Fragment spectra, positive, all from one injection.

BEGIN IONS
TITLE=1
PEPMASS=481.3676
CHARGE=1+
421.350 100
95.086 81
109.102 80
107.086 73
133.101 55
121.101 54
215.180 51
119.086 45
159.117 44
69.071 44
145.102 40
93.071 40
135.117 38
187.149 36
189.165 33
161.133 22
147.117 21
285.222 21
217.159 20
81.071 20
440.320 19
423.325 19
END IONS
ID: By mass alone: 161.133 C12H17+, 147.117 C11H15+, 145.102 C11H13+, 135.117 C10H15+, 119.086 C9H11+, 109.102 C8H13+, 107.086 C8H11+, 95.086 C7H11+, 93.071 C7H9+, 81.071 C6H9+, 69.071 C5H9+. RT 375 s.

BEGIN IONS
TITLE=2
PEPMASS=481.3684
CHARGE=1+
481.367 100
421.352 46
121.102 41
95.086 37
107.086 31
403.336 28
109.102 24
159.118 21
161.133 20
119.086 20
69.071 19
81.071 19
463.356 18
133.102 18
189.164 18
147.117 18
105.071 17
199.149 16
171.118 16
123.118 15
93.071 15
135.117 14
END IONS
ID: Ion formula C32H49O3+; adduct and structure open. Class: Prenol lipids. RT 383 s.
Annotated peaks: 481.367 precursor | 199.149 C15H19+ | 189.164 C14H21+ | 171.118 C13H15+ | 161.133 C12H17+ | 159.118 C12H15+ | 147.117 C11H15+ | 135.117 C10H15+ | 123.118 C9H15+ | 119.086 C9H11+ | 109.102 C8H13+ | 107.086 C8H11+ | 105.071 C8H9+ | 95.086 C7H11+ | 93.071 C7H9+ | 81.071 C6H9+ | 69.071 C5H9+

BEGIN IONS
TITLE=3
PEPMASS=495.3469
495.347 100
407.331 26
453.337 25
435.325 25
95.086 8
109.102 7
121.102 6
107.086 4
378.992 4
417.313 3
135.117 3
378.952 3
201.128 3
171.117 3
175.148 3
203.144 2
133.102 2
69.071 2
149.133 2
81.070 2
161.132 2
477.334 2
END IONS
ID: Ion formula probably C32H47O4+. RT 375 s.

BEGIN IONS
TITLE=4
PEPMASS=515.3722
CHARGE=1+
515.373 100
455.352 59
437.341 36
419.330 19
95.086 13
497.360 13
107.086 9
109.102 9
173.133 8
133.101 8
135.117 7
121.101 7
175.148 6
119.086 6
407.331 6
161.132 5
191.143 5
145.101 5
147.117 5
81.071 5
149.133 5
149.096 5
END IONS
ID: Ion C32H51O5+, likely [M+H]+ of C32H50O5; structure open. RT 381 s.

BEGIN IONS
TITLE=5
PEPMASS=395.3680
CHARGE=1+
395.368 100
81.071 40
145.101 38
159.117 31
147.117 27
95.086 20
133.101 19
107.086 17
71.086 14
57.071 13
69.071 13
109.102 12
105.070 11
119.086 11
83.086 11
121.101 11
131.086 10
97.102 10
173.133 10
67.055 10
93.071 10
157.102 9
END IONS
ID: Ion C29H47+, likely [M+H-2H2O]+ of C29H50O2; structure open. Class: Steroids and steroid derivatives. RT 373 s.
Annotated peaks: 395.368 precursor | 173.133 C13H17+ | 159.117 C12H15+ | 157.102 C12H13+ | 147.117 C11H15+ | 145.101 C11H13+ | 131.086 C10H11+ | 119.086 C9H11+ | 109.102 C8H13+ | 107.086 C8H11+ | 105.070 C8H9+ | 97.102 C7H13+ | 95.086 C7H11+ | 93.071 C7H9+ | 83.086 C6H11+ | 81.071 C6H9+ | 71.086 C5H11+ | 69.071 C5H9+ | 67.055 C5H7+ | 57.071 C4H9+

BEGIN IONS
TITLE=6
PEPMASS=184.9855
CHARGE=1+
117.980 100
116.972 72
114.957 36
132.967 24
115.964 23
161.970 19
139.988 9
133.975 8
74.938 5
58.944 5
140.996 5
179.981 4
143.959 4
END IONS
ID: Likely inorganic or metal-containing ion. RT 374 s.

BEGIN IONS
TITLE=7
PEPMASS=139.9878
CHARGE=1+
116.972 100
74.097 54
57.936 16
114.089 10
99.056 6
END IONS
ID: Likely inorganic or metal-containing ion. This scan alone may not settle the call. RT 382 s.

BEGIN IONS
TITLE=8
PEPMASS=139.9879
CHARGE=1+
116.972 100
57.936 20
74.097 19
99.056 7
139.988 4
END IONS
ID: Likely inorganic or metal-containing ion. This scan alone may not settle the call. RT 377 s.

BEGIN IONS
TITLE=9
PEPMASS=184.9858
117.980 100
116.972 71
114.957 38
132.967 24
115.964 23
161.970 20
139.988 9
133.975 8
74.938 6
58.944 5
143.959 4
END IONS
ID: Likely inorganic or metal-containing ion. RT 380 s.

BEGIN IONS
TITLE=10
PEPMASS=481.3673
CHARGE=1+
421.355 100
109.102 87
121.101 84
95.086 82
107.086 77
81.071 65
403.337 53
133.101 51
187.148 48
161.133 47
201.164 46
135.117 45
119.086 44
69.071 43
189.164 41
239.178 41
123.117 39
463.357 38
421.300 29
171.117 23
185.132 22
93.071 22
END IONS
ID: Candidate ion formulas, none certain: C25H54O6P+, score 0.33. Mass differences fit H2O to 463.357. By mass alone: 135.117 C10H15+, 123.117 C9H15+, 119.086 C9H11+, 109.102 C8H13+, 107.086 C8H11+, 95.086 C7H11+, 93.071 C7H9+, 81.071 C6H9+, 69.071 C5H9+. RT 380 s.

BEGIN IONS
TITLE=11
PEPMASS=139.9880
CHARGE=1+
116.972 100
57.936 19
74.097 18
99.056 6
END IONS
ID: Likely inorganic or metal-containing ion. This scan alone may not settle the call. RT 375 s.

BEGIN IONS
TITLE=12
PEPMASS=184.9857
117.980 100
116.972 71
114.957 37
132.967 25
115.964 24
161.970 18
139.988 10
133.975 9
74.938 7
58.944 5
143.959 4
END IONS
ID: Likely inorganic or metal-containing ion. RT 377 s.

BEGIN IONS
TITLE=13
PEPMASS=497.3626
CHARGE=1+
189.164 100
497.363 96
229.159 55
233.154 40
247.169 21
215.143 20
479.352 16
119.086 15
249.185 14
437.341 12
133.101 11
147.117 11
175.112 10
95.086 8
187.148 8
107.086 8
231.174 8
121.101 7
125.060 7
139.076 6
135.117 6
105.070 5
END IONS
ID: Ion formula C32H49O4+; adduct and structure open. RT 380 s.

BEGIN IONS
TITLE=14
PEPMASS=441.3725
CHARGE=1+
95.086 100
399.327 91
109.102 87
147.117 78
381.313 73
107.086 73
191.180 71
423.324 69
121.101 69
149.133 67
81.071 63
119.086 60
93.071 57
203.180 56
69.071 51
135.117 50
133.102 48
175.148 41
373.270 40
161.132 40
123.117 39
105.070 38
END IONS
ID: Ion formula C30H49O2+; adduct and structure open. Class: Prenol lipids. This scan alone may not settle the call. RT 381 s.
Annotated peaks: 399.327 C27H43O2+ (C3H6 lost) | 203.180 C15H23+ | 191.180 C14H23+ | 175.148 C13H19+ | 161.132 C12H17+ | 149.133 C11H17+ | 147.117 C11H15+ | 135.117 C10H15+ | 123.117 C9H15+ | 119.086 C9H11+ | 109.102 C8H13+ | 107.086 C8H11+ | 105.070 C8H9+ | 95.086 C7H11+ | 93.071 C7H9+ | 81.071 C6H9+ | 69.071 C5H9+

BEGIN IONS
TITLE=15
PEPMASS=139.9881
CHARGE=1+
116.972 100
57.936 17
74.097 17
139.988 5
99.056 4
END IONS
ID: Likely inorganic or metal-containing ion. This scan alone may not settle the call. RT 379 s.

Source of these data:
Species: Ficus racemosa
Instrument: Q Exactive
Extract: ethyl acetate (100%)
Material: leaves
Method: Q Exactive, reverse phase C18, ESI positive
Dataset: sdiv ecometabolomics toydataset
MassIVE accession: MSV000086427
